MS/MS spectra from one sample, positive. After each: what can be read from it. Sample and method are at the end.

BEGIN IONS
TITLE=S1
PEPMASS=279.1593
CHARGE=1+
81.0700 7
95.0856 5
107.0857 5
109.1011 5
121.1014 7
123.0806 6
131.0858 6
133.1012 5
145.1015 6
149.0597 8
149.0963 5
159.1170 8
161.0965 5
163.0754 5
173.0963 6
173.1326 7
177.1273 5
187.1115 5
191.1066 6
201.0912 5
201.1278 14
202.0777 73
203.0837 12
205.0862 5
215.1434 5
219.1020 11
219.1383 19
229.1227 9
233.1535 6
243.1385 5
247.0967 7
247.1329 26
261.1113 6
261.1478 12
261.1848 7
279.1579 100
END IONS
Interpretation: C16H23O4+; most likely C16H22O4 as [M+H]+. No structure assigned. Elutes at 8.2 min.
Peaks: 279.1579: C16H23O4+ (precursor); 261.1478: C16H21O3+ loss of H2O; 247.1329: C15H19O3+ loss of CH4O; 243.1385: C16H19O2+ loss of 2 H2O; 233.1535: C15H21O2+ loss of CH2O2; 229.1227: C15H17O2+ loss of CH6O2; 219.1383: C14H19O2+ loss of C2H4O2; 219.1020: C13H15O3+ loss of C3H8O; 215.1434: C15H19O+ loss of CH2O2 + H2O; 205.0862: C12H13O3+ loss of C4H10O; 201.1278: C14H17O+ loss of C2H6O3; 201.0912: C13H13O2+ loss of C3H10O2; 191.1066: C12H15O2+ loss of C4H8O2; 187.1115: C13H15O+ loss of C3H8O3; 177.1273: C12H17O+ loss of C4H6O3; 173.1326: C13H17+ loss of C3H6O4; 173.0963: C12H13O+ loss of C4H10O3; 163.0754: C10H11O2+ loss of C6H12O2; 161.0965: C11H13O+ loss of C5H10O3; 159.1170: C12H15+ loss of C4H8O4; 149.0963: C10H13O+ loss of C6H10O3; 149.0597: C9H9O2+ loss of C7H14O2; 145.1015: C11H13+ loss of C5H10O4; 133.1012: C10H13+ loss of C6H10O4; 131.0858: C10H11+ loss of C6H12O4; 121.1014: C9H13+ loss of C7H10O4; 109.1011: C8H13+ loss of C8H10O4; 107.0857: C8H11+ loss of C8H12O4; 95.0856: C7H11+ loss of C9H12O4; 81.0700: C6H9+ loss of C10H14O4

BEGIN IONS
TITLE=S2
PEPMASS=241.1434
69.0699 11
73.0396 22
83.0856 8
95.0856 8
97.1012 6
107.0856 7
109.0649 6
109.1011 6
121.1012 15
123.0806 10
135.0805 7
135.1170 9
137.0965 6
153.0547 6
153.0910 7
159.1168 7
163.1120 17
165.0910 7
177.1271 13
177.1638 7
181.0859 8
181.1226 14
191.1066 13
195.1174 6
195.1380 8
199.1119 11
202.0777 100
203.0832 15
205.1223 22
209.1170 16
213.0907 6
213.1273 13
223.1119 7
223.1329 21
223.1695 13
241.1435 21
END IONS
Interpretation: C13H21O4+; most likely C13H20O4 as [M+H]+. No structure assigned. Elutes at 8.2 min.

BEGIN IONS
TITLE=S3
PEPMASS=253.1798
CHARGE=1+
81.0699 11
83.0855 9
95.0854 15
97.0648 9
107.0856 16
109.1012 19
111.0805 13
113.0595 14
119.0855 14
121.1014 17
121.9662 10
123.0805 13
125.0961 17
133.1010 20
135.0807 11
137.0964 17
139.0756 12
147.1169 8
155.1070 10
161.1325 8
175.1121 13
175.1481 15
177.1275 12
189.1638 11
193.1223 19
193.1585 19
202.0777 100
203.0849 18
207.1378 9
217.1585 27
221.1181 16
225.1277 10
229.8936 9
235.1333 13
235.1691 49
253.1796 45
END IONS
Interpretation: C15H25O3+; most likely C15H24O3 as [M+H]+. No structure assigned. Elutes at 8.2 min.
Peaks: 253.1796: C15H25O3+ (precursor); 235.1691: C15H23O2+ loss of H2O; 217.1585: C15H21O+ loss of 2 H2O; 207.1378: C13H19O2+ loss of C2H6O; 193.1585: C13H21O+ loss of C2H4O2; 193.1223: C12H17O2+ loss of C3H8O; 189.1638: C14H21+ loss of CH2O2 + H2O; 177.1275: C12H17O+ loss of C3H8O2; 175.1481: C13H19+ loss of C2H6O3; 175.1121: C12H15O+ loss of C3H10O2; 161.1325: C12H17+ loss of C3H8O3; 155.1070: C9H15O2+ loss of C6H10O; 147.1169: C11H15+ loss of C4H10O3; 139.0756: C8H11O2+ loss of C7H14O; 137.0964: C9H13O+ loss of C6H12O2; 135.0807: C9H11O+ loss of C6H14O2; 133.1010: C10H13+ loss of C5H12O3; 125.0961: C8H13O+ loss of C7H12O2; 121.1014: C9H13+ loss of C6H12O3; 119.0855: C9H11+ loss of C6H14O3; 113.0595: C6H9O2+ loss of C9H16O; 111.0805: C7H11O+ loss of C8H14O2; 109.1012: C8H13+ loss of C7H12O3; 107.0856: C8H11+ loss of C7H14O3; 97.0648: C6H9O+ loss of C9H16O2; 95.0854: C7H11+ loss of C8H14O3; 83.0855: C6H11+ loss of C9H14O3; 81.0699: C6H9+ loss of C9H16O3

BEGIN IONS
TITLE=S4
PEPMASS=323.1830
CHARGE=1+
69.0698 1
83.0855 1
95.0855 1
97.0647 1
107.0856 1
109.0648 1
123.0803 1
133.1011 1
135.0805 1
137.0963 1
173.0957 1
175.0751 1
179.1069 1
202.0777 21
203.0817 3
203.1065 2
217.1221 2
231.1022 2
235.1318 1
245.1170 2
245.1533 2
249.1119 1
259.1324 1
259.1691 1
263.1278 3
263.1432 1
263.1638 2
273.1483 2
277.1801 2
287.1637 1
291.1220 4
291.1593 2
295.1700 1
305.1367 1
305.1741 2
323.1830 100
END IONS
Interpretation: Fragments with one fitting formula: 133.1011 C10H13+, 109.0648 C7H9O+, 107.0856 C8H11+, 97.0647 C6H9O+, 95.0855 C7H11+, 83.0855 C6H11+, 69.0698 C5H9+. Elutes at 8.2 min.

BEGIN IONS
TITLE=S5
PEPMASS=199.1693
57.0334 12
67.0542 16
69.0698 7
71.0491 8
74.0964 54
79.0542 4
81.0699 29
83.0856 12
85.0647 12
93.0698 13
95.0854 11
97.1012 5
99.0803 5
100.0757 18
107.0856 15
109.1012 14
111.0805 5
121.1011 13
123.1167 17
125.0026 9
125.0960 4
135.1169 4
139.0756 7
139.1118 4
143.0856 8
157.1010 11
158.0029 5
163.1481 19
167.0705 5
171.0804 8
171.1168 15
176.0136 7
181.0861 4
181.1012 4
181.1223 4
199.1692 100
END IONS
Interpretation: Ion formula C12H23O2+; adduct and structure open. Elutes at 8.2 min.
Peaks: 199.1692: C12H23O2+ (precursor); 163.1481: C12H19+ loss of 2 H2O; 139.1118: C9H15O+ loss of C3H8O; 135.1169: C10H15+ loss of C2H8O2; 125.0960: C8H13O+ loss of C4H10O; 123.1167: C9H15+ loss of C3H8O2; 121.1011: C9H13+ loss of C3H10O2; 111.0805: C7H11O+ loss of C5H12O; 109.1012: C8H13+ loss of C4H10O2; 107.0856: C8H11+ loss of C4H12O2; 99.0803: C6H11O+ loss of C6H12O; 97.1012: C7H13+ loss of C5H10O2; 95.0854: C7H11+ loss of C5H12O2; 93.0698: C7H9+ loss of C5H14O2; 85.0647: C5H9O+ loss of C7H14O; 83.0856: C6H11+ loss of C6H12O2; 81.0699: C6H9+ loss of C6H14O2; 79.0542: C6H7+ loss of C6H16O2; 71.0491: C4H7O+ loss of C8H16O; 69.0698: C5H9+ loss of C7H14O2; 67.0542: C5H7+ loss of C7H16O2; 57.0334: C3H5O+ loss of C9H18O

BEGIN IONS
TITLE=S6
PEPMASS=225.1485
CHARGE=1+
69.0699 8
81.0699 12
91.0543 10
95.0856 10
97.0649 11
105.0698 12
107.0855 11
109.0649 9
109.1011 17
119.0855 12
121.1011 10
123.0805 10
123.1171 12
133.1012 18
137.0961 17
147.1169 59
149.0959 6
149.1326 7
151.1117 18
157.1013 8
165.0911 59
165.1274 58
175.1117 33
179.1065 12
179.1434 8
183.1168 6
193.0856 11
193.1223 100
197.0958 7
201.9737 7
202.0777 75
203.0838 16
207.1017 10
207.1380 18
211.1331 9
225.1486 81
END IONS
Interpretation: C13H21O3+; most likely C13H20O3 as [M+H]+. No structure assigned. Elutes at 8.2 min.
Peaks: 225.1486: C13H21O3+ (precursor); 211.1331: C12H19O3+ loss of CH2; 207.1380: C13H19O2+ loss of H2O; 193.1223: C12H17O2+ loss of CH4O; 179.1434: C12H19O+ loss of CH2O2; 179.1065: C11H15O2+ loss of C2H6O; 175.1117: C12H15O+ loss of CH6O2; 165.1274: C11H17O+ loss of C2H4O2; 165.0911: C10H13O2+ loss of C3H8O; 157.1013: C12H13+ loss of CH8O3; 151.1117: C10H15O+ loss of C3H6O2; 149.1326: C11H17+ loss of C2H4O3; 149.0959: C10H13O+ loss of C3H8O2; 147.1169: C11H15+ loss of C2H6O3; 137.0961: C9H13O+ loss of C4H8O2; 133.1012: C10H13+ loss of C3H8O3; 123.1171: C9H15+ loss of C4H6O3; 121.1011: C9H13+ loss of C4H8O3; 119.0855: C9H11+ loss of C4H10O3; 109.1011: C8H13+ loss of C5H8O3; 109.0649: C7H9O+ loss of C6H12O2; 107.0855: C8H11+ loss of C5H10O3; 105.0698: C8H9+ loss of C5H12O3; 97.0649: C6H9O+ loss of C7H12O2; 95.0856: C7H11+ loss of C6H10O3; 91.0543: C7H7+ loss of C6H14O3; 81.0699: C6H9+ loss of C7H12O3; 69.0699: C5H9+ loss of C8H12O3

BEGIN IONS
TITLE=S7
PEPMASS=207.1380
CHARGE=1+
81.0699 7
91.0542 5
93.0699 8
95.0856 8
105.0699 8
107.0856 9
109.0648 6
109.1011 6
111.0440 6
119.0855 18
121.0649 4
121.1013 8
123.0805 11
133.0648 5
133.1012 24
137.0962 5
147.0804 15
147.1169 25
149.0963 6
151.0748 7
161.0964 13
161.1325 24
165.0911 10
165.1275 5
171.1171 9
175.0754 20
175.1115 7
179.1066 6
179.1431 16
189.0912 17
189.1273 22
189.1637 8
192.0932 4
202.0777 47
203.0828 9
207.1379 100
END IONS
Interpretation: Ion formula C13H19O2+; adduct and structure open. Elutes at 8.2 min.
Peaks: 207.1379: C13H19O2+ (precursor); 189.1273: C13H17O+ loss of H2O; 179.1431: C12H19O+ loss of CO; 179.1066: C11H15O2+ loss of C2H4; 175.1115: C12H15O+ loss of CH4O; 171.1171: C13H15+ loss of 2 H2O; 165.1275: C11H17O+ loss of C2H2O; 165.0911: C10H13O2+ loss of C3H6; 161.1325: C12H17+ loss of CH2O2; 161.0964: C11H13O+ loss of C2H6O; 151.0748: C9H11O2+ loss of C4H8; 149.0963: C10H13O+ loss of C3H6O; 147.1169: C11H15+ loss of C2H4O2; 147.0804: C10H11O+ loss of C3H8O; 137.0962: C9H13O+ loss of C4H6O; 133.1012: C10H13+ loss of C3H6O2; 133.0648: C9H9O+ loss of C4H10O; 121.1013: C9H13+ loss of C4H6O2; 121.0649: C8H9O+ loss of C5H10O; 119.0855: C9H11+ loss of C4H8O2; 111.0440: C6H7O2+ loss of C7H12; 109.1011: C8H13+ loss of C5H6O2; 109.0648: C7H9O+ loss of C6H10O; 107.0856: C8H11+ loss of C5H8O2; 105.0699: C8H9+ loss of C5H10O2; 95.0856: C7H11+ loss of C6H8O2; 93.0699: C7H9+ loss of C6H10O2; 91.0542: C7H7+ loss of C6H12O2; 81.0699: C6H9+ loss of C7H10O2

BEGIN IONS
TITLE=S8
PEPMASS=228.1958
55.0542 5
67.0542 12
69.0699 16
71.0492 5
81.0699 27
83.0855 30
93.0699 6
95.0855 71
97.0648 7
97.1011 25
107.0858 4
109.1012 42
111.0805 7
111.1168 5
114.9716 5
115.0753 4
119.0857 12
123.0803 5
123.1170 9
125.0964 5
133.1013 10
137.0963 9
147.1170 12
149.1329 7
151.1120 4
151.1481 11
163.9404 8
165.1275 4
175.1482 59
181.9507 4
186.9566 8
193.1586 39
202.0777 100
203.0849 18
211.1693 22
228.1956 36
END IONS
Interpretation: Ion formula C13H26NO2+; adduct and structure open. Elutes at 8.2 min.
Peaks: 228.1956: C13H26NO2+ (precursor); 211.1693: C13H23O2+ loss of NH3; 193.1586: C13H21O+ loss of H2O + NH3; 175.1482: C13H19+ loss of 2 H2O + NH3; 165.1275: C11H17O+ loss of C2H9NO; 151.1481: C11H19+ loss of C2H7NO2; 151.1120: C10H15O+ loss of C3H11NO; 149.1329: C11H17+ loss of C2H9NO2; 147.1170: C11H15+ loss of C2H11NO2; 133.1013: C10H13+ loss of C3H13NO2; 125.0964: C8H13O+ loss of C5H13NO; 123.1170: C9H15+ loss of C4H11NO2; 119.0857: C9H11+ loss of C4H15NO2; 115.0753: C6H11O2+ loss of C7H15N; 111.1168: C8H15+ loss of C5H11NO2; 111.0805: C7H11O+ loss of C6H15NO; 109.1012: C8H13+ loss of C5H13NO2; 107.0858: C8H11+ loss of C5H15NO2; 97.1011: C7H13+ loss of C6H13NO2; 97.0648: C6H9O+ loss of C7H17NO; 95.0855: C7H11+ loss of C6H15NO2; 93.0699: C7H9+ loss of C6H17NO2; 83.0855: C6H11+ loss of C7H15NO2; 81.0699: C6H9+ loss of C7H17NO2; 71.0492: C4H7O+ loss of C9H19NO; 69.0699: C5H9+ loss of C8H17NO2; 67.0542: C5H7+ loss of C8H19NO2; 55.0542: C4H7+ loss of C9H19NO2

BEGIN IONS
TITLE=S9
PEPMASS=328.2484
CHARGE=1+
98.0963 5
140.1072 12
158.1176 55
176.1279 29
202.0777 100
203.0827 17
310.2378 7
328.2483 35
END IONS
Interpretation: Ion formula C18H34NO4+; adduct and structure open. Elutes at 8.2 min.

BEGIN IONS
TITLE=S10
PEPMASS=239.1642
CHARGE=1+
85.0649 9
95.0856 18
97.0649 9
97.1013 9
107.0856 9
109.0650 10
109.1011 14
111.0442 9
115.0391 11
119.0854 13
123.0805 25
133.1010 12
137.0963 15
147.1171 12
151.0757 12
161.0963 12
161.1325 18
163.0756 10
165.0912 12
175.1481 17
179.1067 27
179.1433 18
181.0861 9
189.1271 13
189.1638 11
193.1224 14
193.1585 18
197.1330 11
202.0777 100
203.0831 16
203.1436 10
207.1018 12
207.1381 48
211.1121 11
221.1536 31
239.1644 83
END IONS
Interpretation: Ion formula C14H23O3+; adduct and structure open. Elutes at 8.3 min.
Peaks: 239.1644: C14H23O3+ (precursor); 221.1536: C14H21O2+ loss of H2O; 207.1381: C13H19O2+ loss of CH4O; 203.1436: C14H19O+ loss of 2 H2O; 193.1585: C13H21O+ loss of CH2O2; 193.1224: C12H17O2+ loss of C2H6O; 189.1271: C13H17O+ loss of CH6O2; 181.0861: C10H13O3+ loss of C4H10; 179.1433: C12H19O+ loss of C2H4O2; 179.1067: C11H15O2+ loss of C3H8O; 175.1481: C13H19+ loss of CH2O2 + H2O; 165.0912: C10H13O2+ loss of C4H10O; 161.1325: C12H17+ loss of C2H6O3; 161.0963: C11H13O+ loss of C3H10O2; 151.0757: C9H11O2+ loss of C5H12O; 147.1171: C11H15+ loss of C3H8O3; 137.0963: C9H13O+ loss of C5H10O2; 133.1010: C10H13+ loss of C4H10O3; 119.0854: C9H11+ loss of C5H12O3; 115.0391: C5H7O3+ loss of C9H16; 111.0442: C6H7O2+ loss of C8H16O; 109.1011: C8H13+ loss of C6H10O3; 109.0650: C7H9O+ loss of C7H14O2; 107.0856: C8H11+ loss of C6H12O3; 97.1013: C7H13+ loss of C7H10O3; 97.0649: C6H9O+ loss of C8H14O2; 95.0856: C7H11+ loss of C7H12O3; 85.0649: C5H9O+ loss of C9H14O2

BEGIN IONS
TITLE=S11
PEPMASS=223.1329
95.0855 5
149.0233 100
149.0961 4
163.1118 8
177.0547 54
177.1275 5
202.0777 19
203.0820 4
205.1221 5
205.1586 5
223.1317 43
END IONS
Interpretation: C13H19O3+; most likely C13H18O3 as [M+H]+. No structure assigned. Much of the strong signal is not assigned to this ion. Elutes at 8.3 min.

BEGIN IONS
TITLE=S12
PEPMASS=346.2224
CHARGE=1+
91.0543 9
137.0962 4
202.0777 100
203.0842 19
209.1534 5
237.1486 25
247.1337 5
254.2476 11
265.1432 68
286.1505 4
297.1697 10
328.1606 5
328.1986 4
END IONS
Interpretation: Ion formula C17H32NO6+; adduct and structure open. This scan alone may not settle the call. Elutes at 8.3 min.

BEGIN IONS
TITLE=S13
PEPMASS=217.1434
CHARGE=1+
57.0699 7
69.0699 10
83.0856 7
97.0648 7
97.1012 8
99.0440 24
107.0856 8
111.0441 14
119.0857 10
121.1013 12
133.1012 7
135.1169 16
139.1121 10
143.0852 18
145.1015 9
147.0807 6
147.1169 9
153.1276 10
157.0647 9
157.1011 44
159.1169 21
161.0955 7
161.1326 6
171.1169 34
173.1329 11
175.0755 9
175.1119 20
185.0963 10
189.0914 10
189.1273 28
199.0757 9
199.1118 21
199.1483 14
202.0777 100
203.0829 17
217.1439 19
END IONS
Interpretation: Ion formula probably C11H21O4+. This spectrum alone may not be enough to confirm it. Elutes at 8.3 min.

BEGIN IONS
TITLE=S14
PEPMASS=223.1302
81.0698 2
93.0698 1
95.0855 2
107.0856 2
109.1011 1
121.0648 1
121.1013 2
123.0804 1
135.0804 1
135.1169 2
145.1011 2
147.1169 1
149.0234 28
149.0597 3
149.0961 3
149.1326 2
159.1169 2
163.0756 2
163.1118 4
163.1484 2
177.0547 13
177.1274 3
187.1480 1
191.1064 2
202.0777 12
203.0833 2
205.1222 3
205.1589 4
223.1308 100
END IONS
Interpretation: Ion formula C11H20NaO3+; adduct and structure open. This ion alone may not settle the call. Elutes at 8.3 min.

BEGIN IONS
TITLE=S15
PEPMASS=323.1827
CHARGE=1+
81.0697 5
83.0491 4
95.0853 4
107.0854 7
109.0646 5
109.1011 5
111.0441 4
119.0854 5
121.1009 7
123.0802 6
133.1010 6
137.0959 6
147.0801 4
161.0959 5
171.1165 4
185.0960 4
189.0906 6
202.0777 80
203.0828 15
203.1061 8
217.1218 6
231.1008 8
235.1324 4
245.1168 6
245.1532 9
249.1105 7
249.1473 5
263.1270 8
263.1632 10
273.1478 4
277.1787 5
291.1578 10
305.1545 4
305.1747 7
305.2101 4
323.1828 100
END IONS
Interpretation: Fragments with one fitting formula: 171.1165 C13H15+, 137.0959 C9H13O+, 133.1010 C10H13+, 121.1009 C9H13+, 119.0854 C9H11+, 111.0441 C6H7O2+, 109.1011 C8H13+, 109.0646 C7H9O+, 107.0854 C8H11+, 95.0853 C7H11+, 83.0491 C5H7O+, 81.0697 C6H9+. Elutes at 8.3 min.

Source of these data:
Listed for the study as a whole: Synechococcus, environmental samples
MS platform: Orbitrap Exploris 480
Run details: method: Pos mode, MS2, Orbitrap Exploris 480, C18; material: marine DOM extract only
Dataset: DOM Interlab Ring Trial LCMS - Lab 26
